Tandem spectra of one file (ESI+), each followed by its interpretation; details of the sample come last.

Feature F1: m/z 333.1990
ion at 149.059, 100 | ion at 333.204, 92 = precursor | ion at 149.030, 13 | ion at 331.204, 10 | ion at 279.227, 7 | ion at 331.149, 7 | ion at 105.038, 6 | ion at 107.052, 6 | ion at 150.055, 5 | ion at 107.085, 5 = C8H11+ | ion at 315.140, 5 | ion at 105.018, 5 = C3H5O4+ | ion at 151.099, 5 | ion at 129.059, 4 | ion at 91.075, 4 = C4H11O2+ | ion at 146.018, 4 | ion at 163.121, 4 | ion at 171.110, 4 | ion at 234.193, 4 | ion at 287.123, 4 | ion at 161.052, 4 | ion at 223.086, 4 | ion at 315.092, 4 | ion at 203.047, 3 | ion at 236.089, 3 | ion at 165.056, 3 | ion at 245.205, 3 | ion at 285.054, 3
ID: Tentative composition C18H30NaO4+. This ion alone may not settle the call. RT = 5.0 min

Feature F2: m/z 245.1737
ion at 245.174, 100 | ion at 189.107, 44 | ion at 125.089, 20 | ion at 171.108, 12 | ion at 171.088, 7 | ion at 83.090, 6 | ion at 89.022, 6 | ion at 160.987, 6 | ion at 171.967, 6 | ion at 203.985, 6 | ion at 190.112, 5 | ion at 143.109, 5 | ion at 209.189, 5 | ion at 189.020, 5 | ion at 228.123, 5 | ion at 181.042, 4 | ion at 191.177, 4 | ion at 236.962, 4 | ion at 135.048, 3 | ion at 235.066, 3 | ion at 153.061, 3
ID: Tentative composition C13H25O4+. This scan alone may not settle the call. RT = 5.1 min

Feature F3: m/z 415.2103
ion at 119.086, 100 = C9H11+ | ion at 415.211, 16 = precursor | ion at 413.285, 16 | ion at 120.090, 12 | ion at 281.114, 7 | ion at 413.253, 7 | ion at 93.075, 7 | ion at 119.052, 7 | ion at 206.111, 5 | ion at 126.977, 5 | ion at 395.307, 5 | ion at 225.097, 5 | ion at 147.114, 5 | ion at 267.006, 5 | ion at 166.087, 4 | ion at 169.142, 4 | ion at 165.063, 4 | ion at 225.174, 4 | ion at 277.104, 4 | ion at 181.029, 4 | ion at 235.135, 4 = C14H19O3+ loss of C10H12O3 | ion at 266.206, 4 | ion at 215.113, 4 | ion at 249.079, 4 | ion at 279.071, 4 | ion at 333.170, 4 | ion at 413.321, 4 | ion at 218.084, 4
ID: Tentative composition C24H31O6+. RT = 5.2 min

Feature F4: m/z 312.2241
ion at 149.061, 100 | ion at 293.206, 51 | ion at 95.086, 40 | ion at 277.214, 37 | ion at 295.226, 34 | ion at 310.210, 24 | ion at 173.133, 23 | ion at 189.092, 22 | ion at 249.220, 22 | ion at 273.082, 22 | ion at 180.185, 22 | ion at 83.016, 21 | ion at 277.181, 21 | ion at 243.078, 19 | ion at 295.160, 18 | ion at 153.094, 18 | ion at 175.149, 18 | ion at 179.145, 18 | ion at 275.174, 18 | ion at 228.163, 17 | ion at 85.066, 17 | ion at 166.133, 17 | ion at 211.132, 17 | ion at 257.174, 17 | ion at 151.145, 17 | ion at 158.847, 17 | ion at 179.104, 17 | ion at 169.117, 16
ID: Precursor loses C5H8O4 to 180.185. Small ions: 95.086 C7H11+. No confident formula. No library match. RT = 5.0 min

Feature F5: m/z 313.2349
ion at 149.061, 100 = C9H9O2+ loss of C9H24O2 | ion at 295.226, 38 = C18H31O3+ loss of H2O | ion at 277.219, 15 = C18H29O2+ loss of 2 H2O | ion at 296.231, 11 | ion at 279.237, 10 | ion at 195.141, 9 | ion at 311.130, 8 | ion at 293.203, 6 | ion at 121.103, 6 = C9H13+ loss of C9H20O4 | ion at 173.116, 5 = C9H17O3+ loss of C9H16O | ion at 105.032, 4 = C7H5O+ | ion at 109.093, 4 | ion at 165.127, 4 | ion at 149.006, 4 | ion at 294.210, 4 | ion at 121.055, 3 | ion at 167.127, 3 | ion at 95.084, 3 | ion at 259.200, 3 | ion at 311.235, 3 | ion at 251.201, 3 | ion at 112.101, 3 | ion at 161.101, 3 | ion at 141.058, 3 | ion at 197.117, 3 | ion at 131.096, 3 | ion at 211.088, 3 | ion at 296.196, 3
ID: Tentative composition C18H33O4+. RT = 5.2 min

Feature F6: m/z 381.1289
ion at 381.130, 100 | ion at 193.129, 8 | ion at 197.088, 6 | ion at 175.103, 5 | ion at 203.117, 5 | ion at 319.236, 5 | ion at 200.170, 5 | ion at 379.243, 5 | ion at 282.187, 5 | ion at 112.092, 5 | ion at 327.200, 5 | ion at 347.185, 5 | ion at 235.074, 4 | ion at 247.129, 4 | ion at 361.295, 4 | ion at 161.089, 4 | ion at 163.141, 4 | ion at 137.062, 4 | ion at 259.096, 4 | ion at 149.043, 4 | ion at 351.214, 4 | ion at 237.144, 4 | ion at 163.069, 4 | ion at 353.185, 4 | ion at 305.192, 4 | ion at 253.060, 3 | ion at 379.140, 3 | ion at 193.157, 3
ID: Tentative composition C20H22NaO6+. This ion alone may not settle the call. RT = 5.2 min

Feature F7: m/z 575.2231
ion at 261.109, 100 = C13H18NaO4+ | ion at 337.104, 93 | ion at 365.133, 38 = C20H22NaO5+ | ion at 366.137, 23 | ion at 335.219, 22 | ion at 338.108, 14 | ion at 262.108, 11 | ion at 233.079, 11 | ion at 339.114, 8 | ion at 227.132, 7 | ion at 337.035, 6 | ion at 336.194, 5 | ion at 235.131, 5 | ion at 573.306, 5 | ion at 277.221, 4 | ion at 370.220, 4 | ion at 363.222, 4 | ion at 295.218, 4 | ion at 367.147, 4 | ion at 387.230, 4 | ion at 365.193, 3 | ion at 227.085, 3 | ion at 337.203, 3 | ion at 269.051, 3 | ion at 367.200, 3 | ion at 313.236, 3 | ion at 399.241, 3 | ion at 259.077, 3
ID: Ion C31H36NaO9+, likely [M+Na]+ of C31H36O9; structure open. RT = 5.1 min

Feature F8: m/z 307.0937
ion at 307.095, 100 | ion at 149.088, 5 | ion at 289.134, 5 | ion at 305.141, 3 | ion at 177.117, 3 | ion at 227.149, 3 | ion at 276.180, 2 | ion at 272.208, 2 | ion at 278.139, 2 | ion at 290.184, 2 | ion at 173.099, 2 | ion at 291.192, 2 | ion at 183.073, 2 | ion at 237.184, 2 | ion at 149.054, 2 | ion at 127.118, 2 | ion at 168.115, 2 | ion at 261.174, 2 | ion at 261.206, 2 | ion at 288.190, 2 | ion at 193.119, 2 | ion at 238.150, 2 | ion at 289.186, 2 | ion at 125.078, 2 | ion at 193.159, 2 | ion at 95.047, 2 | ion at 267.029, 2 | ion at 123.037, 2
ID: Tentative composition C17H16NaO4+. This ion alone may not settle the call. RT = 5.0 min

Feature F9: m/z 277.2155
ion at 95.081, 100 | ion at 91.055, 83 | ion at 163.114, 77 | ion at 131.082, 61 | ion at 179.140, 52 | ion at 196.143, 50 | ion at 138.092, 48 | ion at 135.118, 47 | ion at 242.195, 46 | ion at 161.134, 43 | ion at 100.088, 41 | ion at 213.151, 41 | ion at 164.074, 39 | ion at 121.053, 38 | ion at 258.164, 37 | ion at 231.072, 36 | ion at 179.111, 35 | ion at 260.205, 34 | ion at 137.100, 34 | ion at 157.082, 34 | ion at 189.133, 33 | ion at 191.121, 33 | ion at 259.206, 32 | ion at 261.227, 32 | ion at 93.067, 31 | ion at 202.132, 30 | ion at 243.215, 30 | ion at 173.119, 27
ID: Precursor loses H2O to 259.206. Small ions: 135.118 C10H15+. No confident formula. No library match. RT = 5.1 min

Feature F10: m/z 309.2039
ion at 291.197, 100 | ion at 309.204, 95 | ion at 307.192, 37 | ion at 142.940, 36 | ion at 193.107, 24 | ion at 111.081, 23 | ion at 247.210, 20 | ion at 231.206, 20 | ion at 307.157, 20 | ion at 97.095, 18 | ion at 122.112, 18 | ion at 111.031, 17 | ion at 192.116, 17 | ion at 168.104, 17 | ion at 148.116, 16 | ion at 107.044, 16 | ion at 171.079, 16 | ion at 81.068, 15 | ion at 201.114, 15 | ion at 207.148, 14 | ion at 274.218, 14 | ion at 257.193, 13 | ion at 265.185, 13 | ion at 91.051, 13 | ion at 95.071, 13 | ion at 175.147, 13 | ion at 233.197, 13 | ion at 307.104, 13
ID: Tentative composition C18H29O4+. This scan alone may not settle the call. RT = 5.1 min

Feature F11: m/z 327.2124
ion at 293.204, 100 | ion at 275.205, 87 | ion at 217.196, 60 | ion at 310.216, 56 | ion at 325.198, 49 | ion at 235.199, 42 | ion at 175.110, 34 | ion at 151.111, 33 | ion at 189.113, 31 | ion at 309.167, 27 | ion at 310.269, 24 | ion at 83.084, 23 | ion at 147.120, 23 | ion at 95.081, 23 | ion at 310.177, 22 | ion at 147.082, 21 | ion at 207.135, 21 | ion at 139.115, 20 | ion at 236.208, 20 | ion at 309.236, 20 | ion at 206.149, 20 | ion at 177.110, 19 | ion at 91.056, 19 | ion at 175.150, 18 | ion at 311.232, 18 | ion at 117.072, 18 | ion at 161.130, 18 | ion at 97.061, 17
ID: Tentative composition C18H31O5+. This scan alone may not settle the call. Much of the strong signal is not assigned to this ion. RT = 5.1 min

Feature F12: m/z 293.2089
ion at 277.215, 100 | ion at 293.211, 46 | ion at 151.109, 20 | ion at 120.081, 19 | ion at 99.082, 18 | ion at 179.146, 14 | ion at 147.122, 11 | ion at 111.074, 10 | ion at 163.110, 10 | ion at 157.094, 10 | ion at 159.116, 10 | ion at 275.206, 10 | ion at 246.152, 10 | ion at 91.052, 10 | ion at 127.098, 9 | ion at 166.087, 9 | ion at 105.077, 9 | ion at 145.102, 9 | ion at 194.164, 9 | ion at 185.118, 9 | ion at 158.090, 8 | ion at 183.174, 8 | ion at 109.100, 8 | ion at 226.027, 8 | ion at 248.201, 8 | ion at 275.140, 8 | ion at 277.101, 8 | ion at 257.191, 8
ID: Small ions: 145.102 C11H13+. No confident formula. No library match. RT = 5.0 min

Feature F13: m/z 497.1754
ion at 497.178, 100 = precursor | ion at 381.093, 16 = C19H18NaO7+ loss of C6H12O2 | ion at 261.114, 15 = C15H17O4+ | ion at 233.078, 15 | ion at 262.110, 5 | ion at 479.304, 2 | ion at 337.089, 2 | ion at 163.091, 2 | ion at 134.092, 1 | ion at 305.109, 1 | ion at 133.102, 1 = C10H13+ | ion at 479.343, 1 | ion at 187.121, 1 | ion at 352.220, 1 | ion at 182.232, 1 | ion at 302.202, 1 | ion at 193.126, 1 | ion at 335.156, 1 | ion at 347.134, 1 | ion at 337.210, 1 | ion at 338.102, 1 | ion at 495.351, 1 | ion at 180.144, 1 | ion at 266.175, 1 | ion at 458.332, 1 | ion at 477.219, 1 | ion at 405.220, 1 | ion at 179.113, 1
ID: Ion C25H30NaO9+, likely [M+Na]+ of C25H30O9; structure open. Likely class: Benzene and substituted derivatives. This scan alone may not settle the call. RT = 5.1 min

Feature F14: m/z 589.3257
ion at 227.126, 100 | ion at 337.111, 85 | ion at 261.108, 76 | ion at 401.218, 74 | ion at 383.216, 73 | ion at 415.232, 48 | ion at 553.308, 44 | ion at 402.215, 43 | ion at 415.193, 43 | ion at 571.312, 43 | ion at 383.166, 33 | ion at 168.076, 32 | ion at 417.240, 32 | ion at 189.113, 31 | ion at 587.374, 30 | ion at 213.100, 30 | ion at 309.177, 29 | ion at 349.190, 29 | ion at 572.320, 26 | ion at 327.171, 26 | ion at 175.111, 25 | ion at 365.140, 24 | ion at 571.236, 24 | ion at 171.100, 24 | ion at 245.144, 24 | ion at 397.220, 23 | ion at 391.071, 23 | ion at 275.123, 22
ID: Tentative composition C29H49O12+. This scan alone may not settle the call. Much of the strong signal is not assigned to this ion. RT = 5.1 min

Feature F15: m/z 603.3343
ion at 365.134, 100 | ion at 227.127, 92 = C12H19O4+ | ion at 415.229, 80 = C21H35O8+ loss of C9H16O4 | ion at 585.330, 54 = C30H49O11+ loss of H2O | ion at 261.112, 41 = C15H17O4+ | ion at 189.109, 35 | ion at 567.315, 26 = C30H47O10+ loss of 2 H2O | ion at 366.137, 24 | ion at 171.104, 22 | ion at 397.223, 22 = C21H33O7+ | ion at 416.216, 21 | ion at 415.172, 19 | ion at 397.179, 18 | ion at 337.105, 16 | ion at 416.248, 13 | ion at 586.333, 13 | ion at 335.226, 12 = C20H31O4+ | ion at 190.112, 11 | ion at 398.227, 9 | ion at 335.200, 9 | ion at 568.332, 7 | ion at 568.273, 7 | ion at 489.179, 6 | ion at 125.099, 6 | ion at 379.206, 6 | ion at 393.233, 6 | ion at 601.385, 6 | ion at 277.210, 6
ID: Ion formula C30H51O12+; adduct and structure open. This scan alone may not settle the call. RT = 5.2 min

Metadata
Source: Homo sapiens
Mass spectrometer: maXis
Method: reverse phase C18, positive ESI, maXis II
Treatment: decomposition of donor body outdoors
Clinical group: deceased
Material: skin swab
Extract: 80% methanol
Data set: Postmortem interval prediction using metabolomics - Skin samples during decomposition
